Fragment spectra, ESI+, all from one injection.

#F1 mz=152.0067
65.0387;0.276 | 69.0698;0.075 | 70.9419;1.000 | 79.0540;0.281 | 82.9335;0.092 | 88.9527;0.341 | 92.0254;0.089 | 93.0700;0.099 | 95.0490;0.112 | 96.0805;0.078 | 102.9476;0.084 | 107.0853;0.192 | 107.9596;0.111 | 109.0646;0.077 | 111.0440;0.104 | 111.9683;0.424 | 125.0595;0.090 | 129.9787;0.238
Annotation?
Unknown.

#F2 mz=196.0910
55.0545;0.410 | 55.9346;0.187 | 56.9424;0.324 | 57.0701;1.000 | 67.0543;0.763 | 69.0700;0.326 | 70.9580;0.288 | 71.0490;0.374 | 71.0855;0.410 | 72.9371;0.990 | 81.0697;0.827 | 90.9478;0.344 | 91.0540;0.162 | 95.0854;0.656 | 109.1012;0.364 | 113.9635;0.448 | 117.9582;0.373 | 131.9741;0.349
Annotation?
Fragments with one fitting formula: 109.1012 C8H13+, 95.0854 C7H11+, 91.0540 C7H7+, 81.0697 C6H9+, 69.0700 C5H9+, 67.0543 C5H7+, 57.0701 C4H9+, 55.0545 C4H7+. Often a marker: 91.0540 (benzyl or tropylium); isomers are possible.

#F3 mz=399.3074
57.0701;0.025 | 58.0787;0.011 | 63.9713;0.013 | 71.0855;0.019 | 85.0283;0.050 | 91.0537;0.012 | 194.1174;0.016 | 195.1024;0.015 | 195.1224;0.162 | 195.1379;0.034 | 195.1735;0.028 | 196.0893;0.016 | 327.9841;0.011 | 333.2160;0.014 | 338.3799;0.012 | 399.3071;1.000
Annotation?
Formula candidates: C21H44NaO5+ (60% of fragment height). Fragments with one fitting formula: 91.0537 C7H7+, 85.0283 C4H5O2+, 71.0855 C5H11+, 57.0701 C4H9+.

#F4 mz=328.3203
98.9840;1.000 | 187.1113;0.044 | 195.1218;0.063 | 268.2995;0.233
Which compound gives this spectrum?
Tentative composition C20H42NO2+. Much of the strong signal is not assigned to this ion.

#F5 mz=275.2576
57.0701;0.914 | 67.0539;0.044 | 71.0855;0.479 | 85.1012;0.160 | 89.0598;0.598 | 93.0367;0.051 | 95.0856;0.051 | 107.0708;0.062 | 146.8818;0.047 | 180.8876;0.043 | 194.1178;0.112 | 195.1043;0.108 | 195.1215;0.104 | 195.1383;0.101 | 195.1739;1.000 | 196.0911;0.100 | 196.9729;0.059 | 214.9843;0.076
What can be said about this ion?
Tentative composition C16H35O3+. The call may need more than this one scan. Confidence 0.75.
Ranked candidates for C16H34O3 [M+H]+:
  2-(2-dodecoxyethoxy)ethanol, CCCCCCCCCCCCOCCOCCO (0.38)
  something else (0.62)
Peak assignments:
  57.0701: C4H9+
  67.0539: C5H7+
  71.0855: C5H11+
  85.1012: C6H13+
  95.0856: C7H11+
  107.0708: C4H11O3+
  195.1739: C13H23O+ (C3H12O2 lost)

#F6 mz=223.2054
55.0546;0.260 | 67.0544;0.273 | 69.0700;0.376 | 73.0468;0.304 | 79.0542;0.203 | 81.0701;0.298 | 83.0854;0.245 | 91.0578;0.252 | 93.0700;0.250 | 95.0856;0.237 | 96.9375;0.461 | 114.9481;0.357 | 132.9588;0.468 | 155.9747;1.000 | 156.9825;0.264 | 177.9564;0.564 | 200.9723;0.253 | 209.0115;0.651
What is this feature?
Likely formula C15H26O ([M+H]+, ion C15H27O+). Much of the strong signal is not assigned to this ion.

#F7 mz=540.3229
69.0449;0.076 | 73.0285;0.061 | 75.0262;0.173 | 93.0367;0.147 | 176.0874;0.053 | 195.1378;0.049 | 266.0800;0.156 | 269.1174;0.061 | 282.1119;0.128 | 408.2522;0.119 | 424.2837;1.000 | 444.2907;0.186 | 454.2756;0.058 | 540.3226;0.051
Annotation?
Fragments with one fitting formula: 73.0285 C3H5O2+, 69.0449 C3H5N2+.

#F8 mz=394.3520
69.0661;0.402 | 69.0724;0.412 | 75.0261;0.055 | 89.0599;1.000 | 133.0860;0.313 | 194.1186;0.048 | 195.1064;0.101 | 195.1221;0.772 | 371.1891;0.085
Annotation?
Fragments with one fitting formula: 133.0860 C6H13O3+, 89.0599 C4H9O2+. Often a marker: 133.0860 (polyethylene glycol unit), 89.0599 (polyethylene glycol unit); isomers are possible.

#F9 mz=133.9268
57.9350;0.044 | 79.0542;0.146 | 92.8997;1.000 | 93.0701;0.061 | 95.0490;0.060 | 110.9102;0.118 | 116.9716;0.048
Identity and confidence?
Likely inorganic or metal-containing ion. Confidence 0.80.

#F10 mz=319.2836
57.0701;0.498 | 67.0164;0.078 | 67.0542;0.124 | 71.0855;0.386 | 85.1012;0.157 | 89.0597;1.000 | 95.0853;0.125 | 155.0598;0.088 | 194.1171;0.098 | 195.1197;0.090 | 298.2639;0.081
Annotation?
Likely Triethylene Glycol Monododecyl Ether, CCCCCCCCCCCCOCCOCCOCCO or a close isomer (C18H38O4, [M+H]+). Likely class: Organooxygen compounds. Confidence 0.73.
Ranked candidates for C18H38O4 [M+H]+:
  Triethylene Glycol Monododecyl Ether, CCCCCCCCCCCCOCCOCCOCCO (0.73)
  something else (0.27)
Peak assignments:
  57.0701: C4H9+
  67.0542: C5H7+
  71.0855: C5H11+
  85.1012: C6H13+
  95.0853: C7H11+

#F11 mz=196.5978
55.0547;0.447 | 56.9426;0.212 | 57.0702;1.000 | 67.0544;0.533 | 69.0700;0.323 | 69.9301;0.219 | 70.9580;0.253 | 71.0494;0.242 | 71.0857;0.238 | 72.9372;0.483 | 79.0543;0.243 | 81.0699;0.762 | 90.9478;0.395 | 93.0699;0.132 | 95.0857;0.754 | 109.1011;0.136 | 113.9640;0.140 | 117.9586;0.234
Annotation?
No annotation.

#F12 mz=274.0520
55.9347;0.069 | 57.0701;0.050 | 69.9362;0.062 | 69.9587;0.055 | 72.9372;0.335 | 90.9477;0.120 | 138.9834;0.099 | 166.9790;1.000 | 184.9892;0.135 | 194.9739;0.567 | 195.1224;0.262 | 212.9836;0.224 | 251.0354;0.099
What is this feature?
Likely inorganic or metal-containing ion. Confidence 0.80.

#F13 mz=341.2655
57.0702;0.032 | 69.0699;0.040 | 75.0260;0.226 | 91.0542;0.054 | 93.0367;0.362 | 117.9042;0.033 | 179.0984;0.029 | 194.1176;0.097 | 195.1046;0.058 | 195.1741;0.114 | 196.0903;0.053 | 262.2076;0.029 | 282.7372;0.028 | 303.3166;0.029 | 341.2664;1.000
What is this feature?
Fragments with one fitting formula: 91.0542 C7H7+, 69.0699 C5H9+, 57.0702 C4H9+. Often a marker: 91.0542 (benzyl or tropylium); isomers are possible.

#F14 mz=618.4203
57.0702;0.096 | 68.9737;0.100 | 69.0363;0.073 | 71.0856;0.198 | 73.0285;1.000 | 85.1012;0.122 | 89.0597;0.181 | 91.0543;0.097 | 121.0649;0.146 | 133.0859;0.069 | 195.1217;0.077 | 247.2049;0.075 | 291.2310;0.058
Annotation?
Tentative composition C32H60NO10+. Confidence 0.63.
Ranked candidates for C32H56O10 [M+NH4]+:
  CCCCCCCCCc1ccc(OCCOCCOCCOCCOCCOCCOCCOCCOC=O)cc1 (in silico) (0.10)
  CCCCCCCCCc1ccc(OCCOCCOCCOCCOCCOCCOCCOCCC(=O)O)cc1 (0.04)
  something else (0.86)
Peak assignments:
  57.0702: C4H9+
  71.0856: C5H11+
  73.0285: C3H5O2+
  85.1012: C6H13+
  89.0597: C4H9O2+
  91.0543: C7H7+
  121.0649: C8H9O+
  133.0859: C6H13O3+
  195.1217: C8H19O5+
  247.2049: C17H27O+
  291.2310: C19H31O2+

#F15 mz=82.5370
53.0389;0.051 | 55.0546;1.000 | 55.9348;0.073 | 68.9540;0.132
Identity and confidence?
Not annotated.
